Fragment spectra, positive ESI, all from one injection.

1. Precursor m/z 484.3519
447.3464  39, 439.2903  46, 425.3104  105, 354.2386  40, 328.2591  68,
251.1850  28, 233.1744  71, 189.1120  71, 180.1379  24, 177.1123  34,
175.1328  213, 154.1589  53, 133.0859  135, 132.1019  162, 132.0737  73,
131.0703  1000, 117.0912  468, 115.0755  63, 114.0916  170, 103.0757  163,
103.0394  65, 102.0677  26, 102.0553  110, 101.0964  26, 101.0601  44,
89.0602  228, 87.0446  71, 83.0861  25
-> By mass alone: 154.1589 C10H20N+, 131.0703 C6H11O3+, 117.0912 C6H13O2+, 115.0755 C6H11O2+, 114.0916 C6H12NO+, 103.0757 C5H11O2+, 103.0394 C4H7O3+, 102.0553 C4H8NO2+, 89.0602 C4H9O2+, 87.0446 C4H7O2+. RT 3.7 min.

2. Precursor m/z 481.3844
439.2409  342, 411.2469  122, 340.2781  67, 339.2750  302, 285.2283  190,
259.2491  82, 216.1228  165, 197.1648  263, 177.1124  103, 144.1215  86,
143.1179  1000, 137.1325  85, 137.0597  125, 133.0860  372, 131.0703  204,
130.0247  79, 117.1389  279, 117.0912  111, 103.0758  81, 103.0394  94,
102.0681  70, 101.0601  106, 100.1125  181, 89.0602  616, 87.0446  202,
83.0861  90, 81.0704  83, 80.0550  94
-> By mass alone: 137.1325 C10H17+, 117.1389 C6H17N2+, 117.0912 C6H13O2+, 103.0758 C5H11O2+, 103.0394 C4H7O3+, 101.0601 C5H9O2+, 100.1125 C6H14N+, 89.0602 C4H9O2+, 87.0446 C4H7O2+, 83.0861 C6H11+, 81.0704 C6H9+. RT 3.7 min.

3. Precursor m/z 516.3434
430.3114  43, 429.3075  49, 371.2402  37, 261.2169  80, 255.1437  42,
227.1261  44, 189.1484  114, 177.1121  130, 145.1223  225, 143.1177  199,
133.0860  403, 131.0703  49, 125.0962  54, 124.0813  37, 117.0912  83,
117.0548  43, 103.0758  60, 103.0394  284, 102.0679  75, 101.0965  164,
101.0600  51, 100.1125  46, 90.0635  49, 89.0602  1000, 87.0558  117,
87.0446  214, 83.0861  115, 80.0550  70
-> By mass alone: 125.0962 C8H13O+, 117.0912 C6H13O2+, 103.0758 C5H11O2+, 103.0394 C4H7O3+, 101.0965 C6H13O+, 101.0600 C5H9O2+, 89.0602 C4H9O2+, 87.0558 C3H7N2O+, 87.0446 C4H7O2+, 83.0861 C6H11+. RT 3.7 min.

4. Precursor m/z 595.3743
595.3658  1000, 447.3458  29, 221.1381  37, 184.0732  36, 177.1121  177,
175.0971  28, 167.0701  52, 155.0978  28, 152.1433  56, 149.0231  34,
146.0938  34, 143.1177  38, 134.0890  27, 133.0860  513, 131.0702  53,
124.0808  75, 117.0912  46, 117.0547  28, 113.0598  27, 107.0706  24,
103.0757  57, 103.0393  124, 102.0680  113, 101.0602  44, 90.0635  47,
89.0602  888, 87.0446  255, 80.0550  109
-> By mass alone: 152.1433 C10H18N+, 117.0912 C6H13O2+, 103.0757 C5H11O2+, 103.0393 C4H7O3+, 89.0602 C4H9O2+, 87.0446 C4H7O2+. RT 3.7 min.

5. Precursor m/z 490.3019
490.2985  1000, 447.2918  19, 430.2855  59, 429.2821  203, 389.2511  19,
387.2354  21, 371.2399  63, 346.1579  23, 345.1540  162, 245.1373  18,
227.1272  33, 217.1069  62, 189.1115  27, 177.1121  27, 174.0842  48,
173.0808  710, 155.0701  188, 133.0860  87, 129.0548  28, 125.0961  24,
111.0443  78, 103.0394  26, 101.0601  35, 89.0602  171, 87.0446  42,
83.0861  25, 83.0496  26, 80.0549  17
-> By mass alone: 111.0443 C6H7O2+, 89.0602 C4H9O2+, 87.0446 C4H7O2+. RT 3.7 min.

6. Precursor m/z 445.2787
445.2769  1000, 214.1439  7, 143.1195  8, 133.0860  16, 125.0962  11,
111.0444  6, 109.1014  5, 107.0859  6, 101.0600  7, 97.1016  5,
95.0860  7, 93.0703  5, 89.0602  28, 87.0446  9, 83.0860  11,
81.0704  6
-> Tentative formulas, best first: C23H41O8+ (score 0.79, explains 87%). Top candidate: [M+H]+ of C23H40O8. Assuming C23H41O8+: assigned ions: 125.0962 C8H13O+, 111.0444 C6H7O2+, 109.1014 C8H13+, 107.0859 C8H11+, 101.0600 C5H9O2+, 97.1016 C7H13+, 95.0860 C7H11+, 93.0703 C7H9+, 89.0602 C4H9O2+, 87.0446 C4H7O2+, 83.0860 C6H11+, 81.0704 C6H9+. RT 3.7 min.

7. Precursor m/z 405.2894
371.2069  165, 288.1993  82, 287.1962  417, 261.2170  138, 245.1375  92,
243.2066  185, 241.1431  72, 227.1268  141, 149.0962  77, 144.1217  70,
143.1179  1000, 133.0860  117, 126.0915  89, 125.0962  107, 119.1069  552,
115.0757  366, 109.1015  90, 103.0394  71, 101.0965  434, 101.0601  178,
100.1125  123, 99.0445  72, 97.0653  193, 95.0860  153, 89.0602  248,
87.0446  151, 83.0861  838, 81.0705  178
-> By mass alone: 149.0962 C10H13O+, 126.0915 C7H12NO+, 125.0962 C8H13O+, 119.1069 C6H15O2+, 115.0757 C6H11O2+, 109.1015 C8H13+, 103.0394 C4H7O3+, 101.0965 C6H13O+, 101.0601 C5H9O2+, 100.1125 C6H14N+, 99.0445 C5H7O2+, 97.0653 C6H9O+, 95.0860 C7H11+, 89.0602 C4H9O2+, 87.0446 C4H7O2+, 83.0861 C6H11+, 81.0705 C6H9+. RT 3.7 min.

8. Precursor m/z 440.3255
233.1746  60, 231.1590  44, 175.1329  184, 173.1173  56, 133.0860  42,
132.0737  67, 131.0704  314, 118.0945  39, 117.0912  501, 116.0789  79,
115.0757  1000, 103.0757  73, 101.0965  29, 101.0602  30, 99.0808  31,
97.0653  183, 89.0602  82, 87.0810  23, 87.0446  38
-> By mass alone: 131.0704 C6H11O3+, 117.0912 C6H13O2+, 115.0757 C6H11O2+, 103.0757 C5H11O2+, 97.0653 C6H9O+, 89.0602 C4H9O2+. RT 3.7 min.

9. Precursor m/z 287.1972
287.1965  275 [precursor], 244.2099  27, 243.2066  155 [C13H27N2O2+ (loss of CO2)], 231.1587  49 [C12H23O4+ (loss of C2H4N2)], 187.1077  28,
167.1429  29, 149.1325  55 [C11H17+ (loss of C3H10N2O4)], 144.1216  89, 143.1179  965 [C7H15N2O+ (loss of C7H12O3)], 126.0915  115 [C7H12NO+ (loss of C7H15NO3)],
120.1102  53, 119.1069  617 [C6H15O2+ (loss of C8H12N2O2)], 107.0858  20, 104.0710  23, 102.0998  36,
101.0965  500 [C6H13O+ (loss of C8H14N2O3)], 100.1125  50 [C6H14N+ (loss of C8H13NO4)], 98.0969  49 [C6H12N+ (loss of C8H15NO4)], 97.0653  23, 93.0703  23,
90.0555  26, 84.0894  75, 83.0861  1000 [C6H11+], 81.0705  34
-> Likely formula C14H26N2O4 ([M+H]+, ion C14H27N2O4+). Confidence 0.71. RT 3.7 min.

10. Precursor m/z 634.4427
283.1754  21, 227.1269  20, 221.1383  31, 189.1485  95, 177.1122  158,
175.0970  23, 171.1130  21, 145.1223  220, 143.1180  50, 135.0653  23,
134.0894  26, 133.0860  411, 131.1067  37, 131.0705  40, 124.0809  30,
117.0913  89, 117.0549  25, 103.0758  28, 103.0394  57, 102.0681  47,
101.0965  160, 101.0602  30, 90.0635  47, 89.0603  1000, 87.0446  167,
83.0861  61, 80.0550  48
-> Tentative formulas, best first: C33H65NO8P+ (score 0.68, explains 87%). Top candidate: [M+H]+ of C33H64NO8P. Assuming C33H65NO8P+: main product ions: 189.1485 C10H21O3+, 145.1223 C8H17O2+, 117.0913 C6H13O2+, 103.0394 C4H7O3+, 101.0965 C6H13O+, 87.0446 C4H7O2+, 83.0861 C6H11+. RT 3.7 min.

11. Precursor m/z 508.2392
473.2006  32, 346.1574  65, 345.1540  290 [C16H25O8+ (loss of C6H13NO4)], 217.1069  78 [C10H17O5+], 174.0841  102,
173.0808  1000 [C8H13O4+], 156.0735  22, 155.0701  195 [C8H11O3+], 133.0860  38, 129.0547  20,
111.0443  66 [C6H7O2+], 101.0601  40, 89.0602  65 [C4H9O2+], 87.0446  20
-> Likely formula C22H34O12 ([M+NH4]+, ion C22H38NO12+). Class: Carboxylic acids and derivatives. Confidence 0.89. RT 3.7 min.
Candidates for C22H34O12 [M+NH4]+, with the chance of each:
- O=C(O)CCCCC(=O)OCCOC(=O)CCCCC(=O)OCCOC(=O)CCCCC(=O)O (in silico), p=0.19
- bis[2-[2-(4-oxobutanoyloxy)ethoxy]ethyl] hexanedioate, O=CCCC(=O)OCCOCCOC(=O)CCCCC(=O)OCCOCCOC(=O)CCC=O, p=0.03
- something else, p=0.78

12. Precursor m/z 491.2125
346.1574  49, 345.1541  230 [C16H25O8+ (loss of C6H10O4)], 217.1069  83 [C10H17O5+], 174.0841  98, 173.0808  1000 [C8H13O4+],
156.0736  26, 155.0702  259 [C8H11O3+], 133.0860  40, 129.0547  31, 111.0443  88 [C6H7O2+],
101.0601  40 [C5H9O2+], 89.0602  75 [C4H9O2+], 87.0446  23, 83.0497  27
-> Likely formula C22H34O12 ([M+H]+, ion C22H35O12+). Class: Carboxylic acids and derivatives. Confidence 0.74. RT 3.7 min.
Candidates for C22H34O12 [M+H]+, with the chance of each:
- O=C(O)CCCCC(=O)OCCOC(=O)CCCCC(=O)OCCOC(=O)CCCCC(=O)O (in silico), p=0.19
- something else, p=0.81

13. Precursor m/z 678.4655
221.1382  33, 189.1484  110 [C10H21O3+], 177.1121  138, 175.0968  25, 146.1254  22,
145.1223  209 [C8H17O2+], 143.1176  22, 134.0890  28, 133.0860  375, 131.1068  29,
131.0703  40 [C6H11O3+], 117.0913  102 [C6H13O2+], 107.0706  24, 103.0758  30, 103.0394  47 [C4H7O3+],
102.0681  38, 101.0965  190 [C6H13O+], 101.0602  22, 90.0635  48, 89.0602  1000 [C4H9O2+],
87.0446  166 [C4H7O2+], 83.0861  50 [C6H11+], 80.0550  30
-> Ion formula probably C31H68NO14+. This scan alone may not settle the call. Confidence 0.64. RT 3.7 min.

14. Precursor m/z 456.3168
447.3456  31, 439.2893  23, 189.1121  75 [C9H17O4+], 177.1122  29, 175.1330  34,
153.1468  75, 152.1432  99 [C10H18N+], 145.1225  32, 143.1180  27, 133.0859  95,
132.0737  107, 131.0704  1000 [C6H11O3+], 125.0963  20, 117.0912  103 [C6H13O2+], 115.0756  45 [C6H11O2+],
103.0757  175 [C5H11O2+], 103.0394  38, 101.0965  28, 101.0601  131 [C5H9O2+], 95.0860  22,
89.0602  227 [C4H9O2+], 87.0446  62 [C4H7O2+], 83.0860  37, 81.0705  27
-> Likely formula C21H42O9 ([M+NH4]+, ion C21H46NO9+). Class: Organooxygen compounds. This scan alone may not settle the call. Confidence 0.87. RT 3.7 min.
Candidates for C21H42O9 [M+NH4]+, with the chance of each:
- CC(O)COC(C)COC(C)COC(C)COC(C)COC(C)COC(C)C(=O)O (in silico), p=0.15
- CC(O)COC(C)COC(C)COC(C)COC(C)COC(C)COCCC(=O)O, p=0.06
- something else, p=0.79

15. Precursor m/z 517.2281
517.2268  50 [precursor], 345.1541  37, 217.1069  44 [C10H17O5+], 174.0842  98, 173.0808  1000 [C8H13O4+],
156.0736  45, 155.0702  476 [C8H11O3+], 133.0860  51, 129.0547  43 [C6H9O3+], 127.0755  29,
111.0444  172 [C6H7O2+], 101.0601  46 [C5H9O2+], 89.0602  94 [C4H9O2+], 87.0446  26, 83.0497  63 [C5H7O+]
-> Likely formula C24H36O12 ([M+H]+, ion C24H37O12+). Class: Carboxylic acids and derivatives. Confidence 0.81. RT 3.8 min.
Candidates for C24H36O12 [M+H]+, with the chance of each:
- O=C1CCCCC(=O)OCCOC(=O)CCCCC(=O)OCCOC(=O)CCCCC(=O)OCCO1 (in silico), p=0.20
- something else, p=0.80

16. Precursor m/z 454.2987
454.2965  21 [precursor], 447.3469  23, 259.1650  36, 189.1120  61 [C9H17O4+], 187.0963  43 [C9H15O4+],
175.1328  27, 153.1467  69, 152.1433  536 [C10H18N+], 145.1225  23, 143.1176  24,
135.0651  25, 133.0858  40, 132.0736  65, 131.0703  1000 [C6H11O3+], 117.0912  77 [C6H13O2+],
115.0756  119 [C6H11O2+], 103.0757  152 [C5H11O2+], 101.0964  23, 101.0601  70 [C5H9O2+], 97.0652  26,
89.0602  136 [C4H9O2+], 87.0445  30
-> Ion formula probably C21H44NO9+. Confidence 0.54. RT 3.8 min.

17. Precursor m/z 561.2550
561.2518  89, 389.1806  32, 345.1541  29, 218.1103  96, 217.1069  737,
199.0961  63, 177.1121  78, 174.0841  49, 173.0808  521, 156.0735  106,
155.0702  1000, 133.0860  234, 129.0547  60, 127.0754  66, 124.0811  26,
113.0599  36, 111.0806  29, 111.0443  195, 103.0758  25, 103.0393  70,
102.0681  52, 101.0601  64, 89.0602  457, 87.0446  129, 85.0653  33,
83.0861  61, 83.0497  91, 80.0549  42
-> Tentative formulas, best first: C26H41O13+ (score 0.81, explains 91%). Top candidate: [M+H]+ of C26H40O13. Assuming C26H41O13+: main product ions: 217.1069 C10H17O5+, 199.0961 C10H15O4+, 173.0808 C8H13O4+, 155.0702 C8H11O3+, 129.0547 C6H9O3+, 127.0754 C7H11O2+, 111.0443 C6H7O2+, 103.0393 C4H7O3+, 101.0601 C5H9O2+, 89.0602 C4H9O2+, 87.0446 C4H7O2+, 83.0861 C6H11+, 83.0497 C5H7O+. RT 3.8 min.

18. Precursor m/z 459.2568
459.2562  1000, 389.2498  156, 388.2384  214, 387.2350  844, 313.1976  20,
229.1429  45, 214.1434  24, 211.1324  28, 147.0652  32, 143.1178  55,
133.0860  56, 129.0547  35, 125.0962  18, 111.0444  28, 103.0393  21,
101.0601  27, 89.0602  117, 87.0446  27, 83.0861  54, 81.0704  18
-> Tentative formulas, best first: C27H39O4S+ (score 0.62, explains 92%). Assuming C27H39O4S+: main product ions: 387.2350 C24H35O2S+, 229.1429 C12H21O4+, 129.0547 C6H9O3+, 83.0861 C6H11+. RT 3.8 min.

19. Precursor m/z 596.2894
561.2533  102 [C26H41O13+ (loss of H2O + NH3)], 517.2267  64 [C24H37O12+ (loss of C2H9NO2)], 390.1835  60, 389.1802  259 [C18H29O9+], 356.3012  45,
346.1575  48, 345.1542  215 [C16H25O8+], 218.1104  113, 217.1070  1000 [C10H17O5+], 214.1910  40,
199.0964  47 [C10H15O4+], 177.1119  70, 174.0842  68, 173.0808  645 [C8H13O4+], 156.0735  70,
155.0702  707 [C8H11O3+], 143.1178  76, 133.0860  227, 131.0704  43 [C6H11O3+], 129.0547  40 [C6H9O3+],
117.0912  51 [C6H13O2+], 111.0443  131 [C6H7O2+], 103.0393  60 [C4H7O3+], 102.0681  45, 101.0601  49 [C5H9O2+],
89.0602  387 [C4H9O2+], 87.0446  124 [C4H7O2+], 83.0497  54 [C5H7O+]
-> Likely formula C26H42O14 ([M+NH4]+, ion C26H46NO14+). Class: Carboxylic acids and derivatives. Confidence 0.88. RT 3.8 min.
Candidates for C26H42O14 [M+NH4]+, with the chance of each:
- O=C(O)CCCCC(=O)OCCOCCOC(=O)CCCCC(=O)OCCOCCOC(=O)CCCCC(=O)O (in silico), p=0.19
- something else, p=0.81

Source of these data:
Listed for the study as a whole: Homo sapiens, environmental samples
MS platform: Orbitrap (Q-Exactive)
Preparation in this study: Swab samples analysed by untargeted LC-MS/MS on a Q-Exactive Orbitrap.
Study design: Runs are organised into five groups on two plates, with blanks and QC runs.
Sample metadata: material: swab
